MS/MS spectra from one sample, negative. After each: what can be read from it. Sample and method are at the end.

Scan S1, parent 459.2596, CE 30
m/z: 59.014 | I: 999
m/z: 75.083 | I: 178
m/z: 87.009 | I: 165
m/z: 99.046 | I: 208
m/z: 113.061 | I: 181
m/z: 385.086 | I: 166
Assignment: Best ion formula, uncertain: C23H39O9-. The spectrum may be mixed. Retention 10.6 min.
Assigned peaks: 113.061 C6H9O2-; 99.046 C5H7O2-; 87.009 C3H3O3-; 59.014 C2H3O2-

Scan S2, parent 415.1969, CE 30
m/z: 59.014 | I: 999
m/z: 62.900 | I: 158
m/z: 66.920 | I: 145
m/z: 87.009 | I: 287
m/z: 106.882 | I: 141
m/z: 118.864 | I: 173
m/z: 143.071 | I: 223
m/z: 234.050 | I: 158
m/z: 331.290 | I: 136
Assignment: Composition C20H31O9-; not identified further. This scan alone may not settle the call. The spectrum may be mixed. Retention 10.6 min.
Assigned peaks: 143.071 C7H11O3-; 87.009 C3H3O3-; 59.014 C2H3O2-

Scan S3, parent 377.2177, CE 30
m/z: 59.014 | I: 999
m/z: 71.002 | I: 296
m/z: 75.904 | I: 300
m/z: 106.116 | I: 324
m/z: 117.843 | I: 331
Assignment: Best ion formula, uncertain: C18H33O8-. This scan alone may not settle the call. Much of the strong signal is not assigned to this ion. The spectrum may be mixed. Retention 10.6 min.

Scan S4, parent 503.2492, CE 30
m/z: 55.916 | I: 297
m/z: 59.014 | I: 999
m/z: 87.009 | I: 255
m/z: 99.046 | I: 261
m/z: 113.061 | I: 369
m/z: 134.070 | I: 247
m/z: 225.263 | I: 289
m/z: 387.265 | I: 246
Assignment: Best ion formula, uncertain: C24H39O11-. The spectrum may be mixed. Retention 10.6 min.
Assigned peaks: 113.061 C6H9O2-; 99.046 C5H7O2-; 87.009 C3H3O3-; 59.014 C2H3O2-

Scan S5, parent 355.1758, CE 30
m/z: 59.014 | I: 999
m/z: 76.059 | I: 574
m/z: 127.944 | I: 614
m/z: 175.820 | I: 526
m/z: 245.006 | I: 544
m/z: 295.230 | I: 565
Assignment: Best ion formula, uncertain: C18H27O7-. This scan alone may not settle the call. The spectrum may be mixed. Retention 10.6 min.

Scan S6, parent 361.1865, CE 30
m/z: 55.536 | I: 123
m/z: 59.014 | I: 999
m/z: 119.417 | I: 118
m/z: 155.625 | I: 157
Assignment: Composition C17H29O8-; not identified further. This scan alone may not settle the call. The spectrum may be mixed. Retention 10.6 min.
Assigned peaks: 59.014 C2H3O2-

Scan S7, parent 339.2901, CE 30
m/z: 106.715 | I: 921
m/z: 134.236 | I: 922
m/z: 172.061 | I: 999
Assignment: Best ion formula, uncertain: C21H39O3-. This scan alone may not settle the call. The spectrum may be mixed. Retention 10.6 min.

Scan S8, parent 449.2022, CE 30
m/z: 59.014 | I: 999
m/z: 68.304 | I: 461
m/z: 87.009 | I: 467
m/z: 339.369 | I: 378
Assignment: Best ion formula, uncertain: C20H33O11-. The spectrum may be mixed. Retention 10.6 min.
Assigned peaks: 87.009 C3H3O3-; 59.014 C2H3O2-

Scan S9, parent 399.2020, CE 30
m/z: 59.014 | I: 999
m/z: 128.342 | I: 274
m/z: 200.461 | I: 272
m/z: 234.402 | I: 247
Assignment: Best ion formula, uncertain: C20H31O8-. This scan alone may not settle the call. The spectrum may be mixed. Retention 10.6 min.
Assigned peaks: 59.014 C2H3O2-

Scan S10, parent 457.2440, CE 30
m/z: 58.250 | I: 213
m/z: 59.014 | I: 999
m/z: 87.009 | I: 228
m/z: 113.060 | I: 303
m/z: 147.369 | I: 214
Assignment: Best ion formula, uncertain: C23H37O9-. The spectrum may be mixed. Retention 10.7 min.
Assigned peaks: 113.060 C6H9O2-; 87.009 C3H3O3-; 59.014 C2H3O2-

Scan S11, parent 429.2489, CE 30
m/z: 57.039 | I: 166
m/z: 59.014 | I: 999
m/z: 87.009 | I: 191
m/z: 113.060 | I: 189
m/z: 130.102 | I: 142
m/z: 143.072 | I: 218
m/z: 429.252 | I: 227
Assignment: Best ion formula, uncertain: C22H37O8-. The spectrum may be mixed. Retention 10.7 min.
Assigned peaks: 429.252 C22H37O8- (precursor); 143.072 C7H11O3-; 113.060 C6H9O2-; 87.009 C3H3O3-; 59.014 C2H3O2-

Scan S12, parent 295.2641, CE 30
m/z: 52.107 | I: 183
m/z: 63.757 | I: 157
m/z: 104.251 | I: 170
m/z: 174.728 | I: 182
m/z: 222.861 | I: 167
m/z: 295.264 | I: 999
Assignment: Best ion formula, uncertain: C19H35O2-. This scan alone may not settle the call. The spectrum may be mixed. Retention 10.7 min.

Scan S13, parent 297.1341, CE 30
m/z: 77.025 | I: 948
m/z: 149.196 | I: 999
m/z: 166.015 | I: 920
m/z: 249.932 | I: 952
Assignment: Best ion formula, uncertain: C15H21O6-. This scan alone may not settle the call. The spectrum may be mixed. Retention 10.7 min.

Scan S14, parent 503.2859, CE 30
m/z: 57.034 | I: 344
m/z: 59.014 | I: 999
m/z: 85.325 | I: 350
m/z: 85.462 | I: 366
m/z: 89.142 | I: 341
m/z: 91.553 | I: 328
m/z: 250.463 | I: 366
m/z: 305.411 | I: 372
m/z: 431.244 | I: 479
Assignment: Best ion formula, uncertain: C25H43O10-. Much of the strong signal is not assigned to this ion. The spectrum may be mixed. Retention 10.7 min.

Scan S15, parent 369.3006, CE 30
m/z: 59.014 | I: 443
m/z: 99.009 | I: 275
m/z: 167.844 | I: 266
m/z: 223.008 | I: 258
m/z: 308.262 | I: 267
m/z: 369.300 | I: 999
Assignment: Composition C22H41O4-; not identified further. The spectrum may be mixed. Retention 10.7 min.

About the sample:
Organism: Caenorhabditis elegans
MS platform: Thermo Orbitrap ID-X Tribrid
Sample metadata: genotype: osm-8(dr170) mutant; time: day 1 adult; medium: NGM plates with OP50, 51 mM NaCl; method: negative mode lipidomics, C18; material: whole worms (day 1 adults); sample source: C.Elegans tissue
Data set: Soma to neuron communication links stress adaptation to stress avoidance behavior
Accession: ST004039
